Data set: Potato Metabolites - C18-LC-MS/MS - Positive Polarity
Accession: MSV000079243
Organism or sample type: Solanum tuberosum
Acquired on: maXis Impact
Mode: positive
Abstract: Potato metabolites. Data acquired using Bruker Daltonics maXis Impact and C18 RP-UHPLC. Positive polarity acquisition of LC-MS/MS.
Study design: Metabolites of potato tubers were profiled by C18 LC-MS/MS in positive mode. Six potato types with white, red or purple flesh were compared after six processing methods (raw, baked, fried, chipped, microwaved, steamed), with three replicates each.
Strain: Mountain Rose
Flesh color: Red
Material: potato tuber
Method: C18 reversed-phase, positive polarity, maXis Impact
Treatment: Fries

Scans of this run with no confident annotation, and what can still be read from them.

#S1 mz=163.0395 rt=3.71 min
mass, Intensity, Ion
77.0448, 8, 
78.0515, 9, 
79.0490, 7, 
79.0631, 8, 
89.0382, 100, C7H5+ (C2H2O3 lost)
90.0418, 22, 
91.0395, 6, 
91.0547, 7, C7H7+ (C2O3 lost)
93.0617, 8, 
94.0670, 8, 
104.0485, 7, 
106.0620, 5, 
107.0471, 21, 
115.0545, 7, 
115.9648, 5, 
116.0741, 9, 
117.0342, 46, C8H5O+ (CH2O2 lost)
118.0498, 6, 
122.0629, 7, 
122.0832, 7, 
130.0629, 8, 
133.0726, 5, 
134.0331, 5, 
134.0815, 6, 
135.0435, 26, C8H7O2+ (CO lost)
135.0883, 9, 
136.0712, 11, 
144.0810, 7, 
145.0800, 5, 
146.0820, 5, 
147.0943, 9, 
148.0614, 8, 
148.0937, 6, 
156.0692, 5, 
160.1127, 5, 
163.0421, 8, 
Assignment: Composition C9H7O3+; not identified further.
Candidates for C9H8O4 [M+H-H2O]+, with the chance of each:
  Caffeic acid, O=C(O)C=Cc1ccc(O)c(O)c1 25%
  not listed 75%

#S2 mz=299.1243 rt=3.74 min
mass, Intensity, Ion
87.0442, 9, C4H7O2+
108.0432, 13, C6H6NO+ (C7H13NO5 lost)
132.0442, 7, C8H6NO+ (C5H13NO5 lost)
132.0807, 6, C9H10N+ (C4H9NO6 lost)
135.0553, 12, C7H7N2O+ (C6H12O5 lost)
136.0386, 13, C7H6NO2+ (C6H13NO4 lost)
148.0759, 20, C9H10NO+ (C4H9NO5 lost)
149.0816, 10, C6H13O4+ (C7H6N2O2 lost)
150.0543, 12, C8H8NO2+ (C5H11NO4 lost)
150.0907, 16, C9H12NO+ (C4H7NO5 lost)
160.0387, 16, C9H6NO2+ (C4H13NO4 lost)
160.0756, 20, C10H10NO+ (C3H9NO5 lost)
162.0908, 7, C10H12NO+ (C3H7NO5 lost)
166.0862, 18, C9H12NO2+ (C4H7NO4 lost)
174.0910, 7, C11H12NO+ (C2H7NO5 lost)
175.0861, 10, C10H11N2O+ (C3H8O5 lost)
176.0708, 16, C10H10NO2+ (C3H9NO4 lost)
178.0864, 50, C10H12NO2+ (C3H7NO4 lost)
179.0899, 5, 
194.0811, 100, C10H12NO3+ (C3H7NO3 lost)
195.0833, 11, 
196.0940, 9, 
202.0850, 5, C12H12NO2+ (CH7NO4 lost)
203.0809, 14, C11H11N2O2+ (C2H8O4 lost)
204.0656, 16, C11H10NO3+ (C2H9NO3 lost)
206.0798, 6, C11H12NO3+ (C2H7NO3 lost)
209.0922, 8, C10H13N2O3+ (C3H6O3 lost)
210.0752, 5, C10H12NO4+ (C3H7NO2 lost)
218.0811, 9, C12H12NO3+ (CH7NO3 lost)
220.0587, 5, C11H10NO4+ (C2H9NO2 lost)
221.0909, 16, C11H13N2O3+ (C2H6O3 lost)
222.0757, 67, C11H12NO4+ (C2H7NO2 lost)
223.0793, 7, 
236.0916, 17, C12H14NO4+ (CH5NO2 lost)
246.0756, 34, C13H12NO4+ (2 H2O + NH3 lost)
264.0861, 23, C13H14NO5+ (H2O + NH3 lost)
Assignment: Tentative composition C13H19N2O6+.

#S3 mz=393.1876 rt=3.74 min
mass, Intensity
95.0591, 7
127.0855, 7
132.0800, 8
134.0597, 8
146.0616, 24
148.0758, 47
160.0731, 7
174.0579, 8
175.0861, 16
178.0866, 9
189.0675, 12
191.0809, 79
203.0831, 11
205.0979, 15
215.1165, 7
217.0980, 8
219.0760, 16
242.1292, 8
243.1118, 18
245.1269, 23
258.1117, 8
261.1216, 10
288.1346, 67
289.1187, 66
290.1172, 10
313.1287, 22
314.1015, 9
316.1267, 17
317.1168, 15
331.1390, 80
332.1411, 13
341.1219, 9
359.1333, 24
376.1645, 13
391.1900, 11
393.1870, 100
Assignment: Not annotated.

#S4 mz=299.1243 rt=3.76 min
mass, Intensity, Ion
87.0444, 13, C4H7O2+
108.0434, 17, C6H6NO+ (C7H13NO5 lost)
132.0784, 6, 
135.0551, 10, C7H7N2O+ (C6H12O5 lost)
136.0396, 14, C7H6NO2+ (C6H13NO4 lost)
136.0747, 7, C8H10NO+ (C5H9NO5 lost)
148.0761, 20, C9H10NO+ (C4H9NO5 lost)
149.0820, 6, 
150.0533, 14, 
150.0907, 17, C9H12NO+ (C4H7NO5 lost)
160.0387, 17, C9H6NO2+ (C4H13NO4 lost)
160.0754, 21, C10H10NO+ (C3H9NO5 lost)
166.0869, 28, C9H12NO2+ (C4H7NO4 lost)
174.0920, 13, C11H12NO+ (C2H7NO5 lost)
175.0863, 12, C10H11N2O+ (C3H8O5 lost)
176.0705, 23, C10H10NO2+ (C3H9NO4 lost)
178.0865, 56, C10H12NO2+ (C3H7NO4 lost)
194.0816, 100, C10H12NO3+ (C3H7NO3 lost)
195.0864, 15, 
196.0950, 11, 
202.0866, 6, C12H12NO2+ (CH7NO4 lost)
203.0824, 9, C11H11N2O2+ (C2H8O4 lost)
204.0649, 13, C11H10NO3+ (C2H9NO3 lost)
206.0807, 6, C11H12NO3+ (C2H7NO3 lost)
208.0597, 6, C10H10NO4+ (C3H9NO2 lost)
209.0919, 10, C10H13N2O3+ (C3H6O3 lost)
210.0754, 9, C10H12NO4+ (C3H7NO2 lost)
218.0821, 9, C12H12NO3+ (CH7NO3 lost)
220.0602, 6, C11H10NO4+ (C2H9NO2 lost)
221.0928, 20, C11H13N2O3+ (C2H6O3 lost)
222.0762, 50, C11H12NO4+ (C2H7NO2 lost)
223.0793, 9, 
236.0908, 20, C12H14NO4+ (CH5NO2 lost)
246.0765, 28, C13H12NO4+ (2 H2O + NH3 lost)
247.1439, 6, 
264.0869, 18, C13H14NO5+ (H2O + NH3 lost)
Assignment: Tentative composition C13H19N2O6+.

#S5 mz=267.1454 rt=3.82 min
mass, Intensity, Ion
80.0493, 27, C5H6N+ (C7H13N3O3 lost)
94.0657, 27, C6H8N+ (C6H11N3O3 lost)
106.0635, 23, 
120.0789, 57, 
122.0578, 31, C5H6N4+•
122.0961, 100, C8H12N+ (C4H7N3O3 lost)
123.0955, 33, 
130.0650, 30, C9H8N+ (C3H11N3O3 lost)
134.0965, 22, C9H12N+ (C3H7N3O3 lost)
135.0908, 23, C8H11N2+ (C4H8N2O3 lost)
144.0807, 26, C10H10N+ (C2H9N3O3 lost)
145.0772, 24, 
147.0921, 51, C9H11N2+ (C3H8N2O3 lost)
149.0324, 35, 
162.0941, 26, 
163.1224, 52, C10H15N2+ (C2H4N2O3 lost)
165.0655, 22, C8H9N2O2+ (C4H10N2O lost)
165.1021, 30, C9H13N2O+ (C3H6N2O2 lost)
166.0850, 43, 
167.0865, 25, 
175.0847, 26, 
177.1014, 31, C10H13N2O+ (C2H6N2O2 lost)
181.1466, 23, 
185.0788, 22, C7H11N3O3+•
189.0989, 25, C6H13N4O3+ (C6H6 lost)
191.0812, 38, C10H11N2O2+ (C2H8N2O lost)
192.0939, 22, 
202.0829, 26, 
207.1124, 24, C11H15N2O2+ (CH4N2O lost)
208.1069, 25, C10H14N3O2+ (C2H5NO lost)
209.0572, 27, 
227.0683, 39, 
249.0860, 27, 
249.1590, 29, 
265.1541, 38, 
267.1414, 41, 
Assignment: Likely formula C12H18N4O3 ([M+H]+, ion C12H19N4O3+). A better scan would help confirm this.

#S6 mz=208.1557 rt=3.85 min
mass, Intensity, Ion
78.0322, 5, 
83.0624, 5, 
87.0451, 5, 
105.0712, 5, 
107.0600, 19, C6H7N2+ (C4H11N3 lost)
108.0433, 7, 
108.0673, 34, C6H8N2+•
121.0771, 11, C7H9N2+ (C3H9N3 lost)
123.0888, 7, 
124.0936, 7, 
125.0705, 10, 
132.0675, 8, 
132.0828, 6, 
133.0756, 9, C8H9N2+ (C2H9N3 lost)
135.0909, 8, C8H11N2+ (C2H7N3 lost)
137.0704, 6, 
139.0399, 5, 
144.0786, 6, 
145.0773, 8, 
147.0894, 5, 
148.1138, 5, 
149.0758, 5, 
149.1068, 100, C9H13N2+ (CH5N3 lost)
150.0571, 8, 
150.1077, 13, 
151.1215, 5, 
163.0860, 8, 
163.1224, 9, 
171.0952, 6, 
176.0923, 7, 
189.1006, 6, 
190.1078, 5, 
192.0688, 7, 
192.1243, 5, C9H14N5+ (CH4 lost)
194.0861, 6, 
206.0811, 5, 
Assignment: Likely formula C10H17N5 ([M+H]+, ion C10H18N5+). A better scan would help confirm this.

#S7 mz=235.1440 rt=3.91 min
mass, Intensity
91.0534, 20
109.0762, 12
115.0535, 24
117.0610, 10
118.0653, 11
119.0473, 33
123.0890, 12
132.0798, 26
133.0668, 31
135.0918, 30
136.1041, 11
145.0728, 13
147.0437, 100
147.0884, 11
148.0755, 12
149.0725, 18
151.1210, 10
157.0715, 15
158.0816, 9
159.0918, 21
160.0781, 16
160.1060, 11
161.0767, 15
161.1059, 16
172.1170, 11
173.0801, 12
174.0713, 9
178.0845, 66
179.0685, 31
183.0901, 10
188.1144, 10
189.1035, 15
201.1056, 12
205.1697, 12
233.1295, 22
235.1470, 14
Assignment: Tentative composition C13H19N2O2+.

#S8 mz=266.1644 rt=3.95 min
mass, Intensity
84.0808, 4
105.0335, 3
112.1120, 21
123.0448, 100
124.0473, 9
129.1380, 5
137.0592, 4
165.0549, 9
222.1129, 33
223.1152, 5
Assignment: Fragments with one fitting formula: 112.1120 C7H14N+.

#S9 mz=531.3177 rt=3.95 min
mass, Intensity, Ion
112.1121, 2, 
123.0440, 4, C7H7O2+ (*Cc1ccc(O)c(O)c1)
165.0550, 6, C9H9O3+ (*C(=O)CCc1ccc(O)c(O)c1)
222.1130, 100, C12H16NO3+ (*CCCNC(=O)CCc1ccc(O)c(O)c1)
223.1160, 14, 
293.1865, 91, C16H25N2O3+ (*CCCCNCCCNC(=O)CCc1ccc(O)c(O)c1)
294.1893, 16, 
295.1909, 2, 
531.3177, 25, C28H43N4O6+ precursor
Assignment: Likely Kukoamine A, O=C(CCc1ccc(O)c(O)c1)NCCCNCCCCNCCCNC(=O)CCc1ccc(O)c(O)c1 (C28H42N4O6, [M+H]+). Likely class: Phenols.
Candidates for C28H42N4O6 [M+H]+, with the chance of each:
  Kukoamine A, O=C(CCc1ccc(O)c(O)c1)NCCCNCCCCNCCCNC(=O)CCc1ccc(O)c(O)c1 80%
  Kukoamine B, NCCCN(CCCCNCCCNC(=O)CCc1ccc(O)c(O)c1)C(=O)CCc1ccc(O)c(O)c1 14%
  not listed 6%

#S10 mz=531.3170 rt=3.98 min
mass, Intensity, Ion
112.1126, 5, C7H14N+
123.0447, 5, C7H7O2+ (*Cc1ccc(O)c(O)c1)
165.0548, 7, C9H9O3+ (*C(=O)CCc1ccc(O)c(O)c1)
192.0606, 2, 
222.1124, 100, C12H16NO3+ (*CCCNC(=O)CCc1ccc(O)c(O)c1)
223.1145, 19, 
224.1173, 5, 
266.1141, 2, 
293.1851, 83, C16H25N2O3+ (*CCCCNCCCNC(=O)CCc1ccc(O)c(O)c1)
294.1883, 20, 
295.1893, 3, 
513.3090, 2, 
514.2981, 2, 
528.2403, 3, 
529.2026, 2, 
529.2566, 2, 
531.3178, 24, C28H43N4O6+ precursor
Assignment: Likely Kukoamine A, O=C(CCc1ccc(O)c(O)c1)NCCCNCCCCNCCCNC(=O)CCc1ccc(O)c(O)c1 (C28H42N4O6, [M+H]+). Likely class: Phenols.
Candidates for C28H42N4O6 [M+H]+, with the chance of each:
  Kukoamine A, O=C(CCc1ccc(O)c(O)c1)NCCCNCCCCNCCCNC(=O)CCc1ccc(O)c(O)c1 78%
  Kukoamine B, NCCCN(CCCCNCCCNC(=O)CCc1ccc(O)c(O)c1)C(=O)CCc1ccc(O)c(O)c1 14%
  not listed 8%

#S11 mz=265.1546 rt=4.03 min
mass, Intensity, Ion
84.0804, 10, C5H10N+ (C9H11NO3 lost)
89.0403, 14, 
106.0662, 8, C7H8N+ (C7H13NO3 lost)
112.1132, 36, C7H14N+ (C7H7NO3 lost)
117.0333, 13, C8H5O+ (C6H16N2O2 lost)
123.0441, 100, C7H7O2+ (C7H14N2O lost)
124.0463, 15, 
129.1387, 17, C7H17N2+ (C7H4O3 lost)
133.0762, 13, C8H9N2+ (C6H12O3 lost)
135.0431, 46, C8H7O2+ (C6H14N2O lost)
135.0914, 9, C8H11N2+ (C6H10O3 lost)
144.0806, 24, C10H10N+ (C4H11NO3 lost)
145.0261, 30, 
145.0753, 15, C9H9N2+ (C5H12O3 lost)
149.1056, 15, 
160.0975, 9, C7H14NO3+ (C7H7N lost)
163.0381, 77, C9H7O3+ (C5H14N2 lost)
163.1222, 11, C10H15N2+ (C4H6O3 lost)
165.0543, 18, C9H9O3+ (C5H12N2 lost)
171.0887, 10, 
173.0714, 11, 
173.1080, 12, C11H13N2+ (C3H8O3 lost)
175.0875, 9, C10H11N2O+ (C4H10O2 lost)
175.1279, 8, 
176.0654, 8, 
185.1029, 9, 
186.1091, 9, 
187.1238, 14, C12H15N2+ (C2H6O3 lost)
201.1013, 11, C12H13N2O+ (C2H8O2 lost)
203.1154, 14, 
205.1344, 12, C12H17N2O+ (C2H4O2 lost)
220.0985, 12, 
222.1125, 45, C12H16NO3+ (C2H5N lost)
223.1151, 10, 
263.1399, 14, 
265.1570, 12, C14H21N2O3+ precursor
Assignment: Likely formula C14H20N2O3 ([M+H]+, ion C14H21N2O3+).
Candidates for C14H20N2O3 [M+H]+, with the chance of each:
  CN(C)CCCNC(=O)C=Cc1ccc(O)c(O)c1 9%
  N-(5-aminopentyl)-3-(3,4-dihydroxyphenyl)prop-2-enamide, NCCCCCNC(=O)C=Cc1ccc(O)c(O)c1 (in silico) 4%
  CNCCCCNC(=O)C=Cc1ccc(O)c(O)c1 (in silico) 3%
  not listed 84%

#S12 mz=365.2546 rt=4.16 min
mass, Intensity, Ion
112.1118, 27, C7H14N+
129.1373, 52, C7H17N2+
130.0495, 14, C5H8NO3+
132.0815, 22, C9H10N+
147.0939, 14, 
162.0975, 15, 
163.0390, 91, C9H7O3+
164.0710, 24, C9H10NO2+
164.1064, 15, C10H14NO+
171.0888, 13, 
175.0852, 33, C10H11N2O+ (C9H22N2O2 lost)
175.1208, 16, 
189.0713, 14, 
191.0853, 14, C15H11+ (C4H22N4O3 lost)
201.1036, 15, 
205.0987, 18, 
205.1463, 13, C13H19NO+•
212.1107, 13, 
213.1362, 13, 
217.1018, 16, 
218.1237, 15, 
219.1137, 15, C12H15N2O2+ (C7H18N2O lost)
219.1475, 15, C13H19N2O+ (C6H14N2O2 lost)
220.0968, 100, C12H14NO3+ (C7H19N3 lost)
221.1001, 15, 
233.1304, 13, 
250.1264, 13, 
261.1248, 38, 
262.1243, 14, 
275.1422, 15, 
300.1549, 14, 
304.1610, 13, 
304.1992, 14, 
321.1040, 19, 
346.1396, 16, 
363.1848, 31, 
Assignment: Likely formula C19H32N4O3 ([M+H]+, ion C19H33N4O3+). A better scan would help confirm this.
Candidates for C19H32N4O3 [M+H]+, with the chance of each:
  COC(=O)c1ccc(C(=O)NCCCNCCCCNCCCN)cc1 19%
  NCCCNCCCCNCCCNC(=O)C=Cc1ccc(O)c(O)c1 (in silico) 14%
  not listed 67%

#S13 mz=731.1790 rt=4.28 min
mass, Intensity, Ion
111.0417, 4, 
112.0883, 3, 
124.0789, 4, 
125.0723, 3, 
145.0277, 3, 
147.1040, 3, 
163.0399, 22, C9H7O3+
164.0421, 13, 
177.1064, 4, 
233.0484, 4, C5H13O10+
239.1811, 3, 
303.1244, 3, 
348.1337, 3, 
357.1601, 3, 
359.0719, 3, 
374.0785, 4, 
375.1230, 3, 
375.1554, 4, 
375.1829, 4, 
377.0842, 100, 
377.1616, 3, 
378.0854, 20, 
380.3392, 3, 
393.9612, 3, 
396.1585, 3, 
474.8889, 3, 
492.1848, 3, 
498.2378, 3, 
500.7841, 3, 
585.0996, 5, 
610.2855, 4, 
671.2749, 4, 
688.2634, 4, 
711.2962, 3, 
728.3067, 4, 
729.3107, 4, 
Assignment: Tentative composition C32H36NaO18+.

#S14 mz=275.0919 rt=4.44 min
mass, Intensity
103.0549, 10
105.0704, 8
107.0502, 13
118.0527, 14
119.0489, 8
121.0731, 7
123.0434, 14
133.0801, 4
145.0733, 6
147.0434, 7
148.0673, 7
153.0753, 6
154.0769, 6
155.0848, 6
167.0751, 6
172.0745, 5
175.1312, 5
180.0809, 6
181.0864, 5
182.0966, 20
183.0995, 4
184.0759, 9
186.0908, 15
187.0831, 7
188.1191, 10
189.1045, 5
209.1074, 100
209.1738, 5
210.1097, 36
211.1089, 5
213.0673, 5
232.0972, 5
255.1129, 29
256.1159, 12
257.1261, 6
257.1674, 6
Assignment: Composition C15H15O5+; not identified further. A better scan would help confirm this. Much of the strong signal is not assigned to this ion.

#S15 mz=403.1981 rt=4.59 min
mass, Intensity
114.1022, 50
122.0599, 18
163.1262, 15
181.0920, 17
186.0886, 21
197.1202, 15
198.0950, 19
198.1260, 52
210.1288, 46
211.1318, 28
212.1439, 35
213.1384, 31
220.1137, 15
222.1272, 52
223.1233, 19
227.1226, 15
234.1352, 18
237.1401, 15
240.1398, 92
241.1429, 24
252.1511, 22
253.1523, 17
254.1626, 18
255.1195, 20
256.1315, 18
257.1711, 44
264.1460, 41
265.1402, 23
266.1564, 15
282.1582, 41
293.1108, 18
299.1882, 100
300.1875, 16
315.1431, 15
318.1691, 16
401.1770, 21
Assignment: Formula candidates: C20H27N4O5+ 0.25.
